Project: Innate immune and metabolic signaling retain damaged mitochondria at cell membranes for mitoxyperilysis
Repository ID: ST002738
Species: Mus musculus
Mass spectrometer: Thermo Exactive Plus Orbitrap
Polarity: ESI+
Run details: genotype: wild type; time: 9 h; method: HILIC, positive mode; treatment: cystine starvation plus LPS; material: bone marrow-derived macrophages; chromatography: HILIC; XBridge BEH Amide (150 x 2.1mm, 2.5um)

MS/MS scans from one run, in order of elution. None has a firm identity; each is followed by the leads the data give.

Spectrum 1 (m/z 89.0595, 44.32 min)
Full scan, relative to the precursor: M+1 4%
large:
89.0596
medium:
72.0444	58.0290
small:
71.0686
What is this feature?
Ion formula C4H9O2+; adduct and structure open. Another ion of the same compound would help confirm this.

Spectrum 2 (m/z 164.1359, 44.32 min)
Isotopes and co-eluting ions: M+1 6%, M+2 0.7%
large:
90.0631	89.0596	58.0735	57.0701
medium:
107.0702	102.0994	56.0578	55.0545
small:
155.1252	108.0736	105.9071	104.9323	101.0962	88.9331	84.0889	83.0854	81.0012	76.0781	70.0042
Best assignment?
No formula scored well. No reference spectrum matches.

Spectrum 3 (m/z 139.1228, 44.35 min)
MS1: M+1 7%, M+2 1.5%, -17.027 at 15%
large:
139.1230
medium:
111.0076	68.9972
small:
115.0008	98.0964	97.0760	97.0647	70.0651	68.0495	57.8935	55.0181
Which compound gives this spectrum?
Ion formula probably C8H15N2+. The call may need more than this one scan.

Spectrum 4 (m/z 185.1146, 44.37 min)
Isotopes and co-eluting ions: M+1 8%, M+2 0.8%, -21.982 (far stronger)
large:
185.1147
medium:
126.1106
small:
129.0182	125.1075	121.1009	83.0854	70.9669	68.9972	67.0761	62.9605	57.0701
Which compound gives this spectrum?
Low-mass fragments fit 125.1075 C7H13N2+, 57.0701 C4H9+. No formula scored well. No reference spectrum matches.

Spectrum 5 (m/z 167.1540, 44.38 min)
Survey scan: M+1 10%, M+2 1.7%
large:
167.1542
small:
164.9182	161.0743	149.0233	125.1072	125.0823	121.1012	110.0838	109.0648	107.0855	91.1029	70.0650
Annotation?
Ion formula C10H19N2+; adduct and structure open. A better scan would help confirm this. Estimated probability 0.95.
Assigned peaks: 167.1542: precursor; 125.1072: C7H13N2+; 121.1012: C9H13+; 107.0855: C8H11+; 70.0650: C4H8N+

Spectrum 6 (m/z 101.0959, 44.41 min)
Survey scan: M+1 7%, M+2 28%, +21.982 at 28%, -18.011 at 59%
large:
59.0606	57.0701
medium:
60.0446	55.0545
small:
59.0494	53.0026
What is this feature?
C6H13O+; most likely C6H12O as [M+H]+. No structure assigned. Likely class: Organooxygen compounds. Estimated probability 0.89.
Assigned peaks: 59.0494: C3H7O+; 57.0701: C4H9+; 55.0545: C4H7+
Possible structures (probability): n-Butyl vinyl ether, C=COCCCC as [M+H]+ 16%; 2-Butoxyethanol, CCCCOCCO as [M+H-H2O]+ 4%; 1-ethenoxy-2-methylpropane, C=COCC(C)C as [M+H]+ 4%; 3-methylpentanal, CCC(C)CC=O as [M+H]+ 3%; 3,3-Dimethylbutyraldehyde, CC(C)(C)CC=O as [M+H]+ 3%; other 70%

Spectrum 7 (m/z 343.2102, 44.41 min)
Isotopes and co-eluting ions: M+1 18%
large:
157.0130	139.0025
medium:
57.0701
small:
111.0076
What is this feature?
[M+H]+ of C18H30O6; a weak lead is tributyl (Z)-prop-1-ene-1,2,3-tricarboxylate, CCCCOC(=O)C=C(CC(=O)OCCCC)C(=O)OCCCC or something close to it. Likely class: Carboxylic acids and derivatives. Estimated probability 0.53.
Assigned peaks: 157.0130: C6H5O5+; 111.0076: C5H3O3+; 57.0701: C4H9+

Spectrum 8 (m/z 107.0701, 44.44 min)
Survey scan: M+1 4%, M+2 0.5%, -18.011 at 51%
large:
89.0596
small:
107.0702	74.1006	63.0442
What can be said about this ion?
C4H11O3+; most likely C4H10O3 as [M+H]+. No structure assigned. Estimated probability 0.77.
Assigned peaks: 107.0702: precursor; 89.0596: C4H9O2+
Possible structures for C4H10O3 [M+H]+ (probability): Diethylene glycol, OCCOCCO 30%; 1,2,4-Butanetriol, OCCC(O)CO 24%; 1-Deoxy-threitol, CC(O)C(O)CO 8%; other 38%

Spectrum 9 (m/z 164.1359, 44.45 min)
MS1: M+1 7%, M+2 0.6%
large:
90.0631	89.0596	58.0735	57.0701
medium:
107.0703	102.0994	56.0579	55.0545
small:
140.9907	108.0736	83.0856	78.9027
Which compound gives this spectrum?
No formula scored well. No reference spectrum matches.

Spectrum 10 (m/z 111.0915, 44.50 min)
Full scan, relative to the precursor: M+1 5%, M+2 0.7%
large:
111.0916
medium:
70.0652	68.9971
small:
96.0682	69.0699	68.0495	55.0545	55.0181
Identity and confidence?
Ion formula C6H11N2+; adduct and structure open. Estimated probability 0.97.
Assigned peaks: 111.0916: precursor; 70.0652: C4H8N+; 69.0699: C5H9+; 68.0495: C4H6N+; 55.0545: C4H7+

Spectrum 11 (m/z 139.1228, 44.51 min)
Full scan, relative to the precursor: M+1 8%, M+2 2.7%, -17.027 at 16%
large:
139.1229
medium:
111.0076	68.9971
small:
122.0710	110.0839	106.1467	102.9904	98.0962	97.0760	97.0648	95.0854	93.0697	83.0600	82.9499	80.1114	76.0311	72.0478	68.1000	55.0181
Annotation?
Ion formula probably C8H15N2+.

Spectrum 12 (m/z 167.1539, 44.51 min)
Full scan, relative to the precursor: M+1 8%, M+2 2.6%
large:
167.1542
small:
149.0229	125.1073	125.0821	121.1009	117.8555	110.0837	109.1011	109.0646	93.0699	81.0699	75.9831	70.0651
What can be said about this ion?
Ion formula C10H19N2+; adduct and structure open. A better scan would help confirm this.

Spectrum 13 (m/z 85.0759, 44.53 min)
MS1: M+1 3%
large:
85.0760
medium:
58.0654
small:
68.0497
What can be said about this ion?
C4H9N2+; most likely C4H8N2 as [M+H]+. No structure assigned. Estimated probability 0.71.
Assigned peaks: 85.0760: precursor; 68.0497: C4H6N+; 58.0654: C3H8N+
Possible structures for C4H8N2 [M+H]+ (probability): 4-aminobutanenitrile, N#CCCCN 6%; 2-methylpropane-1,3-diimine, CC(C=N)C=N 4%; other 90%

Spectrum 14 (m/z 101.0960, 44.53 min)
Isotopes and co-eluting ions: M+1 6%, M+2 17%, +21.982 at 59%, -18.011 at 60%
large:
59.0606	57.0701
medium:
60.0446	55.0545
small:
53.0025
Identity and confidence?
C6H13O+; most likely C6H12O as [M+H]+. No structure assigned. Likely class: Organooxygen compounds. Estimated probability 0.89.
Assigned peaks: 57.0701: C4H9+; 55.0545: C4H7+
Possible structures (probability): n-Butyl vinyl ether, C=COCCCC as [M+H]+ 16%; 2-Butoxyethanol, CCCCOCCO as [M+H-H2O]+ 4%; 1-ethenoxy-2-methylpropane, C=COCC(C)C as [M+H]+ 4%; 3-methylpentanal, CCC(C)CC=O as [M+H]+ 3%; 3,3-Dimethylbutyraldehyde, CC(C)(C)CC=O as [M+H]+ 3%; other 70%

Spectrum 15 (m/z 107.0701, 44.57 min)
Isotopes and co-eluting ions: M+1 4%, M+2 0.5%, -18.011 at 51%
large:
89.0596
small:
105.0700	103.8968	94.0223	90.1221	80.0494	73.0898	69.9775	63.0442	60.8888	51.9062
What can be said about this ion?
C4H11O3+; most likely C4H10O3 as [M+H]+. No structure assigned. A better scan would help confirm this. Estimated probability 0.70.
Assigned peaks: 89.0596: C4H9O2+; 63.0442: C2H7O2+
Possible structures for C4H10O3 [M+H]+ (probability): Diethylene glycol, OCCOCCO 37%; 1,2,4-Butanetriol, OCCC(O)CO 16%; 3-methoxypropane-1,2-diol, COCC(O)CO 9%; 1-Deoxy-threitol, CC(O)C(O)CO 5%; other 33%

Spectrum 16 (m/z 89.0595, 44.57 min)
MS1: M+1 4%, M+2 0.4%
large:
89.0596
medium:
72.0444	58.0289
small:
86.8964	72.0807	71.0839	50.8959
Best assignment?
Ion formula probably C4H9O2+. May be an in-source fragment.

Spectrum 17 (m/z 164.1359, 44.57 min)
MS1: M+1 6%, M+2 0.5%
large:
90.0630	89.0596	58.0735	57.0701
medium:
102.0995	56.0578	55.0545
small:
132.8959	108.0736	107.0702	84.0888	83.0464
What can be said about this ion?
No formula scored well. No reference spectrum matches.

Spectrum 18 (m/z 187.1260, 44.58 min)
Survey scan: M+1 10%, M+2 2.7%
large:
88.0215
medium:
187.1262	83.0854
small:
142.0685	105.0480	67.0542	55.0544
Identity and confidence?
[M+H]+ of C9H18N2S, probably 3-cyclohexyl-1,1-dimethylthiourea, CN(C)C(=S)NC1CCCCC1. Estimated probability 0.75.
Assigned peaks: 187.1262: precursor; 88.0215: C3H6NS+; 83.0854: C6H11+ from *C1CCCCC1
Possible structures for C9H18N2S [M+H]+ (probability): 3-cyclohexyl-1,1-dimethylthiourea, CN(C)C(=S)NC1CCCCC1 75%; other 25%

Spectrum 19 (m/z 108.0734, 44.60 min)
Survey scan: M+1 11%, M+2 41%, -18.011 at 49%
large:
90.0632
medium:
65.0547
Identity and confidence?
Ion formula probably C4H11O3+. What was isolated is the M+1 isotope of that ion.
